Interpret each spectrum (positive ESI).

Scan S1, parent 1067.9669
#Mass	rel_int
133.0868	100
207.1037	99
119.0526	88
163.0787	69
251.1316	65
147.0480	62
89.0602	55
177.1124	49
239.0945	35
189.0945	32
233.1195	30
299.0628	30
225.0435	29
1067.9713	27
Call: By mass alone: 133.0868 C6H13O3+, 89.0602 C4H9O2+. Often a marker: 133.0868 (polyethylene glycol unit), 89.0602 (polyethylene glycol unit); isomers are possible. No formula scored well. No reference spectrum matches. RT = 541 s

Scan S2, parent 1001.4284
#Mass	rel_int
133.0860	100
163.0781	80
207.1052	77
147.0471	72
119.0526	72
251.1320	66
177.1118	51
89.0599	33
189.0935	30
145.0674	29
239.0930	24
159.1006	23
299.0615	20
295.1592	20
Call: By mass alone: 89.0599 C4H9O2+. Often a marker: 89.0599 (polyethylene glycol unit); isomers are possible. No formula scored well. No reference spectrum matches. RT = 542 s

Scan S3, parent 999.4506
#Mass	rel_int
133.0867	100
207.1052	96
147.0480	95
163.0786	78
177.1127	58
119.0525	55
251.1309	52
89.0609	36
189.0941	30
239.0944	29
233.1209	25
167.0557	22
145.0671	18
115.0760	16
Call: By mass alone: 133.0867 C6H13O3+, 115.0760 C6H11O2+. Often a marker: 133.0867 (polyethylene glycol unit); isomers are possible. No formula scored well. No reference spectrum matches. RT = 545 s

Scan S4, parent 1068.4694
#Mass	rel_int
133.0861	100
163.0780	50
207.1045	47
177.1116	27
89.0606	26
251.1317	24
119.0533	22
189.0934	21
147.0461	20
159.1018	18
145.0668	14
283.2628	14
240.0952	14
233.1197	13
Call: By mass alone: 89.0606 C4H9O2+. Often a marker: 89.0606 (polyethylene glycol unit); isomers are possible. No formula scored well. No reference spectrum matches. RT = 549 s

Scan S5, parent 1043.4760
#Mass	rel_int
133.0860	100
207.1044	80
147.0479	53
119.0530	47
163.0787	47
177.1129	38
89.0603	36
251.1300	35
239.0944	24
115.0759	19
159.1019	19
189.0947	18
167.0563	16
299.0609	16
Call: By mass alone: 115.0759 C6H11O2+, 89.0603 C4H9O2+. Often a marker: 89.0603 (polyethylene glycol unit); isomers are possible. No formula scored well. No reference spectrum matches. RT = 550 s

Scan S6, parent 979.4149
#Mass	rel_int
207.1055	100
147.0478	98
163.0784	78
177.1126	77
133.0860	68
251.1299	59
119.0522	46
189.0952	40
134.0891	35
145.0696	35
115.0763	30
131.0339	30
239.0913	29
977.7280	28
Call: By mass alone: 115.0763 C6H11O2+. No formula scored well. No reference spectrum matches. RT = 550 s

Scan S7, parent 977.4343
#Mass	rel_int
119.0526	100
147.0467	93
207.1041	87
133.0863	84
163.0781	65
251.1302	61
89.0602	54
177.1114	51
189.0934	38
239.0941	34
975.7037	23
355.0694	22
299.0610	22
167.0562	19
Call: By mass alone: 133.0863 C6H13O3+, 89.0602 C4H9O2+. Often a marker: 133.0863 (polyethylene glycol unit), 89.0602 (polyethylene glycol unit); isomers are possible. No formula scored well. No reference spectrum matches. RT = 554 s

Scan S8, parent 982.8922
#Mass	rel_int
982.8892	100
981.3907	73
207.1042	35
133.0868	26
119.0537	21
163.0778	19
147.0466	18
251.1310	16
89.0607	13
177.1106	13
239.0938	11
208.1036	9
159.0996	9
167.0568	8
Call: By mass alone: 133.0868 C6H13O3+, 89.0607 C4H9O2+. Often a marker: 133.0868 (polyethylene glycol unit), 89.0607 (polyethylene glycol unit); isomers are possible. No formula scored well. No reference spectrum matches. RT = 554 s

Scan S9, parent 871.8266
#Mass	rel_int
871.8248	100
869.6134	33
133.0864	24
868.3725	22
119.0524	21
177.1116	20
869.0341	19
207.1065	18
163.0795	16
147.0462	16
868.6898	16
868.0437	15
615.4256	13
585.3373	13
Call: By mass alone: 133.0864 C6H13O3+. Often a marker: 133.0864 (polyethylene glycol unit); isomers are possible. No formula scored well. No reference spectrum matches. RT = 555 s

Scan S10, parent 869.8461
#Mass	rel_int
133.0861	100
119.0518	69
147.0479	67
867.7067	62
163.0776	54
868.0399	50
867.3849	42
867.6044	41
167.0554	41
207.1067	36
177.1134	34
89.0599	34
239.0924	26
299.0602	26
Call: By mass alone: 89.0599 C4H9O2+. Often a marker: 89.0599 (polyethylene glycol unit); isomers are possible. No formula scored well. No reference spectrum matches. RT = 555 s

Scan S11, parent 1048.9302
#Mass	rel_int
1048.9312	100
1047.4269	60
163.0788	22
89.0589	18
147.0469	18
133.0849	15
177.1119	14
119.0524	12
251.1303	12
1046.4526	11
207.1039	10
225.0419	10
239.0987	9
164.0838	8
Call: By mass alone: 89.0589 C4H9O2+. Often a marker: 89.0589 (polyethylene glycol unit); isomers are possible. No formula scored well. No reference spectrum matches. RT = 556 s

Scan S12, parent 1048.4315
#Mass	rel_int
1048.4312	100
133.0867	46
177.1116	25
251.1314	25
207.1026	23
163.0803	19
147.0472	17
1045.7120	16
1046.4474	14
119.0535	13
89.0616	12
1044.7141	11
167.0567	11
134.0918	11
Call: By mass alone: 133.0867 C6H13O3+. Often a marker: 133.0867 (polyethylene glycol unit); isomers are possible. No formula scored well. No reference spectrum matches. RT = 558 s

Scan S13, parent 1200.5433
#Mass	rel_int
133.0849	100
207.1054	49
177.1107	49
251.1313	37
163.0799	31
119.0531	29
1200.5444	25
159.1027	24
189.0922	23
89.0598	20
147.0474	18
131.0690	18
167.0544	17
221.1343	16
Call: By mass alone: 159.1027 C8H15O3+, 89.0598 C4H9O2+. Often a marker: 89.0598 (polyethylene glycol unit); isomers are possible. No formula scored well. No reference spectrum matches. RT = 561 s

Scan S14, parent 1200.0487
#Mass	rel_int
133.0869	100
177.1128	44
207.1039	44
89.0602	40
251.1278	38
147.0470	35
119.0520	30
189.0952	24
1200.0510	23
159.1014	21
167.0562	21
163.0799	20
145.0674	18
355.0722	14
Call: By mass alone: 133.0869 C6H13O3+, 89.0602 C4H9O2+. Often a marker: 133.0869 (polyethylene glycol unit), 89.0602 (polyethylene glycol unit); isomers are possible. No formula scored well. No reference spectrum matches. RT = 563 s

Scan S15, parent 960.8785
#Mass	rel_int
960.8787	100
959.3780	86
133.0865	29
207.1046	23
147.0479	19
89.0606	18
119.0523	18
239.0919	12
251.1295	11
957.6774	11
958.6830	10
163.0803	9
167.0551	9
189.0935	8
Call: By mass alone: 133.0865 C6H13O3+, 89.0606 C4H9O2+. Often a marker: 133.0865 (polyethylene glycol unit), 89.0606 (polyethylene glycol unit); isomers are possible. No formula scored well. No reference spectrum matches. RT = 564 s

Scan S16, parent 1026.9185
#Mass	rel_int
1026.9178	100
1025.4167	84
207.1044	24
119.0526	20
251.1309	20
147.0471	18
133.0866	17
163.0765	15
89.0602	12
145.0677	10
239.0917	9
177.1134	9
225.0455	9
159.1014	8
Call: By mass alone: 133.0866 C6H13O3+, 89.0602 C4H9O2+. Often a marker: 133.0866 (polyethylene glycol unit); isomers are possible. No formula scored well. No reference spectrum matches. RT = 565 s

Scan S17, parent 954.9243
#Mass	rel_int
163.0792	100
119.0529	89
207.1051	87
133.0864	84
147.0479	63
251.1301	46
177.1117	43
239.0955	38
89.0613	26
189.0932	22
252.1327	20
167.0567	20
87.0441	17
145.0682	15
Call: By mass alone: 133.0864 C6H13O3+, 87.0441 C4H7O2+. Often a marker: 133.0864 (polyethylene glycol unit); isomers are possible. No formula scored well. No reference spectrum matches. RT = 566 s

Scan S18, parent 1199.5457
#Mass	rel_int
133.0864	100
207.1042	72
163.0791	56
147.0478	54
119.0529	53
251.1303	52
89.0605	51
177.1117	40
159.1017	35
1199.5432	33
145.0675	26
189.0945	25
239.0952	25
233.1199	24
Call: By mass alone: 133.0864 C6H13O3+, 89.0605 C4H9O2+. Often a marker: 133.0864 (polyethylene glycol unit), 89.0605 (polyethylene glycol unit); isomers are possible. No formula scored well. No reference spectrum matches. RT = 566 s

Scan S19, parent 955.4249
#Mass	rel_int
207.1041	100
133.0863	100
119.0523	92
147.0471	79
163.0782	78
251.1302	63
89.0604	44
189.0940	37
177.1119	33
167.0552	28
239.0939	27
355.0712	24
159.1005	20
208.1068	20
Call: By mass alone: 133.0863 C6H13O3+, 89.0604 C4H9O2+. Often a marker: 133.0863 (polyethylene glycol unit), 89.0604 (polyethylene glycol unit); isomers are possible. No formula scored well. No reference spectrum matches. RT = 568 s

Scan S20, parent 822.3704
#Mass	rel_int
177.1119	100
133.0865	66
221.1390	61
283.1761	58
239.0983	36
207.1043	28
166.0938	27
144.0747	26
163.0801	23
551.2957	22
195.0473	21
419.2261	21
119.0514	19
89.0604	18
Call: By mass alone: 133.0865 C6H13O3+, 89.0604 C4H9O2+. Often a marker: 133.0865 (polyethylene glycol unit), 89.0604 (polyethylene glycol unit); isomers are possible. No formula scored well. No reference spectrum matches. RT = 570 s

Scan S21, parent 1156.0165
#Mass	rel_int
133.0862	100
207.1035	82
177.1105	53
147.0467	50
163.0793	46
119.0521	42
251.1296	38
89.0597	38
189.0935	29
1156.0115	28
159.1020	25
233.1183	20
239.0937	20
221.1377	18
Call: By mass alone: 159.1020 C8H15O3+, 89.0597 C4H9O2+. Often a marker: 89.0597 (polyethylene glycol unit); isomers are possible. No formula scored well. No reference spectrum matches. RT = 571 s

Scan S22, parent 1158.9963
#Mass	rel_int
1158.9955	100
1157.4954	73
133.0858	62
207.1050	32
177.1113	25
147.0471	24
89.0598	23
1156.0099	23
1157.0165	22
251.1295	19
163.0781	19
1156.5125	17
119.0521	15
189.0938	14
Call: By mass alone: 89.0598 C4H9O2+. Often a marker: 89.0598 (polyethylene glycol unit); isomers are possible. No formula scored well. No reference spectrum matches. RT = 571 s

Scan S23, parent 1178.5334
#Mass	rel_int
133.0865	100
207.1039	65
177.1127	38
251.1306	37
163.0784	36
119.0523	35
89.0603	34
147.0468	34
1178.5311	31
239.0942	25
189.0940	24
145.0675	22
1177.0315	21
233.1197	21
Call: By mass alone: 133.0865 C6H13O3+, 89.0603 C4H9O2+. Often a marker: 133.0865 (polyethylene glycol unit), 89.0603 (polyethylene glycol unit); isomers are possible. No formula scored well. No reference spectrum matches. RT = 575 s

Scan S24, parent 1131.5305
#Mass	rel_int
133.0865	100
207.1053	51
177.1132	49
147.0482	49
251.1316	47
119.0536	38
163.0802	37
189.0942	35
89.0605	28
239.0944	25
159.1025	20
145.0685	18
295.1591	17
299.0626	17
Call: By mass alone: 159.1025 C8H15O3+, 133.0865 C6H13O3+, 89.0605 C4H9O2+. Often a marker: 133.0865 (polyethylene glycol unit), 89.0605 (polyethylene glycol unit); isomers are possible. No formula scored well. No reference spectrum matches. RT = 578 s

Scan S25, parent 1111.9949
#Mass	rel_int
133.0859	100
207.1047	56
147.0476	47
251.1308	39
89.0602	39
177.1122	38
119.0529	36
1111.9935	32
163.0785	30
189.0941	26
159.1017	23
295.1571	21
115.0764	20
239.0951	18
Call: By mass alone: 115.0764 C6H11O2+, 89.0602 C4H9O2+. Often a marker: 89.0602 (polyethylene glycol unit); isomers are possible. No formula scored well. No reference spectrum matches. RT = 579 s

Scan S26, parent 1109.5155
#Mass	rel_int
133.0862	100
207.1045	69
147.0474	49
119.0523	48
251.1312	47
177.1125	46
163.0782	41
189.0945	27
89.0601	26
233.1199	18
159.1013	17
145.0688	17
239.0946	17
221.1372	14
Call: By mass alone: 89.0601 C4H9O2+. Often a marker: 89.0601 (polyethylene glycol unit); isomers are possible. No formula scored well. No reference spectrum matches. RT = 582 s

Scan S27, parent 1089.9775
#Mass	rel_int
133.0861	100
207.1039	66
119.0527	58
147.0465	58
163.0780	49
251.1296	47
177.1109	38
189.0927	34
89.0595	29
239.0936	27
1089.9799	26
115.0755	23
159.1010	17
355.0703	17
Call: By mass alone: 89.0595 C4H9O2+. Often a marker: 89.0595 (polyethylene glycol unit); isomers are possible. No formula scored well. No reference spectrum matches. RT = 583 s

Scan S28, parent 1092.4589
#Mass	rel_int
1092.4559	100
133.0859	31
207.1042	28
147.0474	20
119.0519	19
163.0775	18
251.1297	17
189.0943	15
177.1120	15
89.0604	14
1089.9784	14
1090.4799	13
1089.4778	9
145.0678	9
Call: By mass alone: 89.0604 C4H9O2+. Often a marker: 89.0604 (polyethylene glycol unit); isomers are possible. No formula scored well. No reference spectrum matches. RT = 585 s

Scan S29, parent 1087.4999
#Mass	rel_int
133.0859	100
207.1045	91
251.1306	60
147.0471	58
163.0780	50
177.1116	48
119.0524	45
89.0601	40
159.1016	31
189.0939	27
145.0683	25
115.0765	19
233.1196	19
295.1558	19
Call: By mass alone: 89.0601 C4H9O2+. Often a marker: 89.0601 (polyethylene glycol unit); isomers are possible. No formula scored well. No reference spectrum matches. RT = 586 s

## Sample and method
Organism: Homo sapiens
Acquired on: maXis
Extract: methanol 100%
Clinical group: transplant recipients, chronic illness
Method: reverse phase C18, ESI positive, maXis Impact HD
Side: Left
Material: face skin swab
Treatment: immunosuppressant therapy after organ transplant
Time: lab visit
Dataset: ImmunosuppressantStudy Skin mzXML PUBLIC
